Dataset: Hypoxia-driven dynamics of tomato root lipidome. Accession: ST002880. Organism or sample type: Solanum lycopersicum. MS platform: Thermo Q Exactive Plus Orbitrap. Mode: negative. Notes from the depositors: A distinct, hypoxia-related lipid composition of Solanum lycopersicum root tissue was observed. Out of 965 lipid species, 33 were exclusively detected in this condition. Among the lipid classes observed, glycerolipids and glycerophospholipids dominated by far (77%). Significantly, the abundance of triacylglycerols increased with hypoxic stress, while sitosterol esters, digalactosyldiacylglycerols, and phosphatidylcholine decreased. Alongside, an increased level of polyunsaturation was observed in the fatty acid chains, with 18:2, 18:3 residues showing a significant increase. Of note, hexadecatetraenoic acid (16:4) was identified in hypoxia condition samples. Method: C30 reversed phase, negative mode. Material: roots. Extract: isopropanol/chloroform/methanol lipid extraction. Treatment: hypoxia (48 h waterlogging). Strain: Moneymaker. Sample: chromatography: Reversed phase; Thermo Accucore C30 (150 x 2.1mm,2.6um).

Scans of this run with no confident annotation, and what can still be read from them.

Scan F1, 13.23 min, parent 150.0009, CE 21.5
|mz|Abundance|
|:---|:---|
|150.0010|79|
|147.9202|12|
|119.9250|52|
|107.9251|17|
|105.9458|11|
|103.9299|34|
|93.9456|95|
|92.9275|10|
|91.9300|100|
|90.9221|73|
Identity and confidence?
Likely inorganic or metal-containing ion. The spectrum may be mixed.

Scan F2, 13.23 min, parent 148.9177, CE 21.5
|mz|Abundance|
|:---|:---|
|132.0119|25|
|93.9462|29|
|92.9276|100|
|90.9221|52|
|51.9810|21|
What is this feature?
Likely inorganic or metal-containing ion. The spectrum may be mixed.

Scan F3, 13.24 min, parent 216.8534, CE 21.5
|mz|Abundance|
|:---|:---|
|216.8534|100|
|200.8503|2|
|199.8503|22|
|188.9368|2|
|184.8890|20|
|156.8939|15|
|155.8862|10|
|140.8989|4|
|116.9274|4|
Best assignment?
Likely inorganic or metal-containing ion.

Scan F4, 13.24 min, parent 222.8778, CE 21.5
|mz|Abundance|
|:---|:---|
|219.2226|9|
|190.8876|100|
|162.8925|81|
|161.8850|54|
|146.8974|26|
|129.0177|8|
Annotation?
Likely inorganic or metal-containing ion.

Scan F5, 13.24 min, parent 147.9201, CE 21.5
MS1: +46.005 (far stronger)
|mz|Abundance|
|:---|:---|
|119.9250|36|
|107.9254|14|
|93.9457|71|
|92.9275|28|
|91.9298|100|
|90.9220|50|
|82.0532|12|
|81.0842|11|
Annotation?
Likely inorganic or metal-containing ion.

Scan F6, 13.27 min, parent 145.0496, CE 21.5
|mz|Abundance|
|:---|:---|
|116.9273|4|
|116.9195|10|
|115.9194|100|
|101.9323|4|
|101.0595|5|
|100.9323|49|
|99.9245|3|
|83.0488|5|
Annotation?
Likely inorganic or metal-containing ion. The spectrum may be mixed.

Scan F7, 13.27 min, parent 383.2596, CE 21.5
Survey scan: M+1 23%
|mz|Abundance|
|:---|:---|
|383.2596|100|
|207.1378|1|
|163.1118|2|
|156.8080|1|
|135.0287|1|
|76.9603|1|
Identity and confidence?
Composition C25H35O3-; not identified further. This scan alone may not settle the call.

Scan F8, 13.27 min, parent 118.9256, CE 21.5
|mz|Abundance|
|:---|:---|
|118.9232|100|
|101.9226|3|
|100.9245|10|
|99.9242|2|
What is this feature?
Likely inorganic or metal-containing ion. The spectrum may be mixed.

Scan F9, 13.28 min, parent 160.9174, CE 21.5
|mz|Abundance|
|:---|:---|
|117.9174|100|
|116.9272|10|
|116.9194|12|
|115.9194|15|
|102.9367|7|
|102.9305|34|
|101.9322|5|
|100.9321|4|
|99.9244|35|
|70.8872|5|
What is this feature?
Likely inorganic or metal-containing ion. The spectrum may be mixed.

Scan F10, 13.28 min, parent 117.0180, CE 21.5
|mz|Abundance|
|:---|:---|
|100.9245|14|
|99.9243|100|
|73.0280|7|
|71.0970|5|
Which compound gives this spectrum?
Likely inorganic or metal-containing ion. The spectrum may be mixed.

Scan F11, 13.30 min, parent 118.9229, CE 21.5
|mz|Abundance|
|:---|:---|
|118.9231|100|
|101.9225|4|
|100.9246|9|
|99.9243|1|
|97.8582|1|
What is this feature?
Likely inorganic or metal-containing ion. The spectrum may be mixed.

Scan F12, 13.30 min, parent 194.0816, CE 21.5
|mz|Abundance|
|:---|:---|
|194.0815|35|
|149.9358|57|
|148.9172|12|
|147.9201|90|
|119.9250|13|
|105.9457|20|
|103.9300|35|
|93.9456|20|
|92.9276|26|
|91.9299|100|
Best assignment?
Likely inorganic or metal-containing ion. The spectrum may be mixed.

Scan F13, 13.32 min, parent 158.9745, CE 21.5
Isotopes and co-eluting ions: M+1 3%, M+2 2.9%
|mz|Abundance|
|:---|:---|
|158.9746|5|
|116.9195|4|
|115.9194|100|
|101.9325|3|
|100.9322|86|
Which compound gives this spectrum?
Likely inorganic or metal-containing ion.

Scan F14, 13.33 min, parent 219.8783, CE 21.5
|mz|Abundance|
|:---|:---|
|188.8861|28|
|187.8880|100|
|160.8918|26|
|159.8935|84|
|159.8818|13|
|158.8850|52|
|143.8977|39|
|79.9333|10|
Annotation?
Likely inorganic or metal-containing ion.

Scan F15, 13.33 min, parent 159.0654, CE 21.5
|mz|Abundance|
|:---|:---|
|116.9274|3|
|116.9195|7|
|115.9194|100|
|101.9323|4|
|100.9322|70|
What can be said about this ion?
Likely inorganic or metal-containing ion. The spectrum may be mixed.

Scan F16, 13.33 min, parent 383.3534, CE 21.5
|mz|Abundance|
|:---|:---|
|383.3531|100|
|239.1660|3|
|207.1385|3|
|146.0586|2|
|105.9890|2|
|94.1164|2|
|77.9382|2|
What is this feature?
Tentative composition C24H47O3-. This scan alone may not settle the call. The spectrum may be mixed.

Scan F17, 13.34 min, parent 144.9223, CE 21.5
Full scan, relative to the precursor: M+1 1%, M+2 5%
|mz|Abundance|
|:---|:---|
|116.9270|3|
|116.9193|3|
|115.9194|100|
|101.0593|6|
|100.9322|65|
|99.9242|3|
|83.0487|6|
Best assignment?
Likely inorganic or metal-containing ion.

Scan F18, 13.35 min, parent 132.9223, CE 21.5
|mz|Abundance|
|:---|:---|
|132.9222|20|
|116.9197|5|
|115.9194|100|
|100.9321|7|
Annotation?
Likely inorganic or metal-containing ion. This scan alone may not settle the call.

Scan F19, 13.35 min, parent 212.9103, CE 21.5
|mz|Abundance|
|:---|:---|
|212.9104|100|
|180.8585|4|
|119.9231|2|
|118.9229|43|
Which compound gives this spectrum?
Likely inorganic or metal-containing ion.

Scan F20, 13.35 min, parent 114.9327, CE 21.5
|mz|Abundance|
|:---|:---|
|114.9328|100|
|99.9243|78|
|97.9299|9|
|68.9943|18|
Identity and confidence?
Likely inorganic or metal-containing ion. This scan alone may not settle the call.

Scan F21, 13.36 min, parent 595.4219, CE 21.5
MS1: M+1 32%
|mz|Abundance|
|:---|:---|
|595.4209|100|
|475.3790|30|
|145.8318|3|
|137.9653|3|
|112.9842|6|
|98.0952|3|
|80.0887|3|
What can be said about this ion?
Tentative composition C34H59O8-. This scan alone may not settle the call.
Fragment ions: 595.4209 C34H59O8- (precursor); 475.3790 C30H51O4-

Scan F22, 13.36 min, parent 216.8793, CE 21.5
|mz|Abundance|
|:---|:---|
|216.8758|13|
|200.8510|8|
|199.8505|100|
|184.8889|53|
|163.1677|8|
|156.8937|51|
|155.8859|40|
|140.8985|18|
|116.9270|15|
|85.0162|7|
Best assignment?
Likely inorganic or metal-containing ion. The spectrum may be mixed.

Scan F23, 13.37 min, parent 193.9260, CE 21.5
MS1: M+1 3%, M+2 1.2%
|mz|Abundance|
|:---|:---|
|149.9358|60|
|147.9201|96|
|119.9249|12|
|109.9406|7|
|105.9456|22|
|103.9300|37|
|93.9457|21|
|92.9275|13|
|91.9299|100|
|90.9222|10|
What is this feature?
Likely inorganic or metal-containing ion.

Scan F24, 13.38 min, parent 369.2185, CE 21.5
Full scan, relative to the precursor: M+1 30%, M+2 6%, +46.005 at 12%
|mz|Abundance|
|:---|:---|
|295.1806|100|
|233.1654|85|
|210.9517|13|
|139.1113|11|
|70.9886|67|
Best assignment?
Tentative composition C22H29N2O3-. This scan alone may not settle the call.
Fragment ions: 295.1806 C19H23N2O- loss of C3H6O2; 233.1654 C14H21N2O-

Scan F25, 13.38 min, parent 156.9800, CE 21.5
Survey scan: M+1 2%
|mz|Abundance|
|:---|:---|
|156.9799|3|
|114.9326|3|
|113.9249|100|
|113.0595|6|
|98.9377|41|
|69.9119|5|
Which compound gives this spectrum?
Likely inorganic or metal-containing ion.

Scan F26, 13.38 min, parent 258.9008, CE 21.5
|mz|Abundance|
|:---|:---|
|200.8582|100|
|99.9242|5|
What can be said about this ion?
Likely inorganic or metal-containing ion. This scan alone may not settle the call.

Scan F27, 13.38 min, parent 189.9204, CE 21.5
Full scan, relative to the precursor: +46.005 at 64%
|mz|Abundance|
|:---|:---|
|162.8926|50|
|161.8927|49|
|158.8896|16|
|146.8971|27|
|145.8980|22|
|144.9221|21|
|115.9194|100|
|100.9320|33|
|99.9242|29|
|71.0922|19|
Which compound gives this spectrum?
Likely inorganic or metal-containing ion.

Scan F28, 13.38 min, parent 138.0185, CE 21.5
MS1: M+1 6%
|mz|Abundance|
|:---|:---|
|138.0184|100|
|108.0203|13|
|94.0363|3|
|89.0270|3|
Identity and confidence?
Likely inorganic or metal-containing ion. This scan alone may not settle the call.

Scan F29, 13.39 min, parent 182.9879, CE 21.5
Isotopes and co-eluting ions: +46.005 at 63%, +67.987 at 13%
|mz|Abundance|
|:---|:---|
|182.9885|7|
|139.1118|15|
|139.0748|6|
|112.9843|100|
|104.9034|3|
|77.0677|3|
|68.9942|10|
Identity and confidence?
Likely inorganic or metal-containing ion. This scan alone may not settle the call.

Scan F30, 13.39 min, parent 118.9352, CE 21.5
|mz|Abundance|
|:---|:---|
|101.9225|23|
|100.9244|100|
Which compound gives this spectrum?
Likely inorganic or metal-containing ion. This scan alone may not settle the call. The spectrum may be mixed.

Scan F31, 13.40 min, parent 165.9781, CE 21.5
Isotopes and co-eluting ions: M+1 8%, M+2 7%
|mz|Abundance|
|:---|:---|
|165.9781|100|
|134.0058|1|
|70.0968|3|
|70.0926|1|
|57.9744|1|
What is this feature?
Likely inorganic or metal-containing ion. This scan alone may not settle the call.

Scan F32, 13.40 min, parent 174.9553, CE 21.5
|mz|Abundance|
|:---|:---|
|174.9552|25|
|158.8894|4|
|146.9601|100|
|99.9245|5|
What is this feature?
Likely inorganic or metal-containing ion. This scan alone may not settle the call.

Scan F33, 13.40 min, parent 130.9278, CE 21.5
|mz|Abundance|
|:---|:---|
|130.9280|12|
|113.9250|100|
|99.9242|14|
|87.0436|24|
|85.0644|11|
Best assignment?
Likely inorganic or metal-containing ion. The spectrum may be mixed.

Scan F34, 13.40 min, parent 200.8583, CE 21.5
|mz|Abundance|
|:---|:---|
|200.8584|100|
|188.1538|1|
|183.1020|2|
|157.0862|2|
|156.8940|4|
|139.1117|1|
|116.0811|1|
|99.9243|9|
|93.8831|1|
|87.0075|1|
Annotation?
Likely inorganic or metal-containing ion.
